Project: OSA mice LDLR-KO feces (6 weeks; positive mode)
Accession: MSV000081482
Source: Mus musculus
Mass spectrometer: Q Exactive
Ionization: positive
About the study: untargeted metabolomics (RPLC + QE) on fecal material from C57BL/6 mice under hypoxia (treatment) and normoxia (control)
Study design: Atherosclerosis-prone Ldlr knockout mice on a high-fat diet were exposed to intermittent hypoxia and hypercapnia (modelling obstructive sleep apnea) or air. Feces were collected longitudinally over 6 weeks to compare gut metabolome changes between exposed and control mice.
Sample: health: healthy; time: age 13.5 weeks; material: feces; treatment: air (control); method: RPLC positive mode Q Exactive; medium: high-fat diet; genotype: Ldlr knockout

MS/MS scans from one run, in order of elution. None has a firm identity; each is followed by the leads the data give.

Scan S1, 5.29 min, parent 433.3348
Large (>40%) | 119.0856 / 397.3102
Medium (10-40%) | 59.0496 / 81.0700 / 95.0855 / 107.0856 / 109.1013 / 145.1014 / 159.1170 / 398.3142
[M+H-H2O]+ of C27H46O5; a weak lead is trihydroxycholestanoic acid, CC(CCCC(C)C1CCC2C3C(O)CC4CC(O)CCC4(C)C3CC(O)C12C)C(=O)O or something close to it. Class: Steroids and steroid derivatives.
Structure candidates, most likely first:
- 3beta,4beta-dihydroxycholest-5-en-26-oate, CC(CCCC(C)C1CCC2C3CC=C4C(O)C(O)CCC4(C)C3CCC12C)C(=O)O as [M+H]+: 5%
- trihydroxycholestanoic acid, CC(CCCC(C)C1CCC2C3C(O)CC4CC(O)CCC4(C)C3CC(O)C12C)C(=O)O as [M+H-H2O]+: 4%
- CC(CCCC(C)C1CC(O)C2C3C(O)CC4CC(O)CCC4(C)C3CCC12C)C(=O)O as [M+H-H2O]+: 3%
- CC(CCCC(C)C1C(O)CC2C3C(O)CC4CC(O)CCC4(C)C3CCC21C)C(=O)O as [M+H-H2O]+: 3%
- other: 85%

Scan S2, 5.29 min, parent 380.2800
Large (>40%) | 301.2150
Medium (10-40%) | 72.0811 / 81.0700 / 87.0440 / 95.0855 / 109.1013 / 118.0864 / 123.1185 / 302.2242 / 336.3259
Fragment formulas: 301.2150 C20H29O2+, 109.1013 C8H13+, 87.0440 C4H7O2+, 81.0700 C6H9+. Best ion formula, uncertain: C22H38NO4+.

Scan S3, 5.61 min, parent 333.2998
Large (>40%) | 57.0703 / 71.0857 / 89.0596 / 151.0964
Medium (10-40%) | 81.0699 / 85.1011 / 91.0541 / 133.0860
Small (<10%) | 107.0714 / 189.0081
Fragment formulas: 151.0964 C6H15O4+, 85.1011 C6H13+, 71.0857 C5H11+, 57.0703 C4H9+. [M+H]+ of C19H40O4; a weak lead is 2-[2-(2-tridecoxyethoxy)ethoxy]ethanol, CCCCCCCCCCCCCOCCOCCOCCO or something close to it. Class: Organooxygen compounds.
Structure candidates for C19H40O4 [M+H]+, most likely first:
- 2-[2-(2-tridecoxyethoxy)ethoxy]ethanol, CCCCCCCCCCCCCOCCOCCOCCO: 61%
- 2-[2-[2-(11-methyldodecoxy)ethoxy]ethoxy]ethanol, CC(C)CCCCCCCCCCOCCOCCOCCO: 4%
- other: 35%

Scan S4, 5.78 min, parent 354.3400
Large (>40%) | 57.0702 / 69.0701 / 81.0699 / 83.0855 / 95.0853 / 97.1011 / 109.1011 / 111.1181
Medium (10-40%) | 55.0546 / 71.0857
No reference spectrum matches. No confident formula. Fragments with one fitting formula: 97.1011 C7H13+, 95.0853 C7H11+, 83.0855 C6H11+, 81.0699 C6H9+, 69.0701 C5H9+.

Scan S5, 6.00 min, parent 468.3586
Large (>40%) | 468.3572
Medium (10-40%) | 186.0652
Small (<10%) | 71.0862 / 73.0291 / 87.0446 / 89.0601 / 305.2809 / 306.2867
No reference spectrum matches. Formula candidates: C29H46N3O2+ (91% of fragment height). Fragments with one fitting formula: 89.0601 C4H9O2+, 87.0446 C4H7O2+, 73.0291 C3H5O2+, 71.0862 C5H11+. Commonly read as 89.0601 (polyethylene glycol unit), though other structures fit.

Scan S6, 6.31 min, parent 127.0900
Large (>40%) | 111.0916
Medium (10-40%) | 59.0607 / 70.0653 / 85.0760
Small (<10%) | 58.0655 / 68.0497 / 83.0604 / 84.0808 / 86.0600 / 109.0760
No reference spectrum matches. No confident formula.

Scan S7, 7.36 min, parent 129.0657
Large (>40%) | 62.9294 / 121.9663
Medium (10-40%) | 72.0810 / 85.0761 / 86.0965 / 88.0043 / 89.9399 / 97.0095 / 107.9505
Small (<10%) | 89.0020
Best ion formula, uncertain: C5H9N2O2+. Much of the strong signal is not assigned to this ion.

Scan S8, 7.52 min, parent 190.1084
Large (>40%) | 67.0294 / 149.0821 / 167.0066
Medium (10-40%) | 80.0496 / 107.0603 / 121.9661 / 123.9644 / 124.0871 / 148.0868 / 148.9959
Fragment formulas: 149.0821 C7H9N4+, 148.0868 C8H10N3+, 124.0871 C6H10N3+, 107.0603 C6H7N2+, 80.0496 C5H6N+, 67.0294 C3H3N2+. Best ion formula, uncertain: C9H12N5+.

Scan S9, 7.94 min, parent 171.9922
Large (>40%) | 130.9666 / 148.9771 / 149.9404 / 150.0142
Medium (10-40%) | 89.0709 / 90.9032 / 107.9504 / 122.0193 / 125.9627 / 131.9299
Likely inorganic or metal-containing ion.

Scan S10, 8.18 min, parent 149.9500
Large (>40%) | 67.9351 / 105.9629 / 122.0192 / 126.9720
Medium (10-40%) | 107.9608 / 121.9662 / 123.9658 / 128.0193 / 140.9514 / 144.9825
Likely inorganic or metal-containing ion.

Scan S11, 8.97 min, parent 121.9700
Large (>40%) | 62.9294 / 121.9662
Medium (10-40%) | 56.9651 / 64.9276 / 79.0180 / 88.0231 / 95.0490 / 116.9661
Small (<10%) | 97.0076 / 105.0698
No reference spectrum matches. No confident formula.
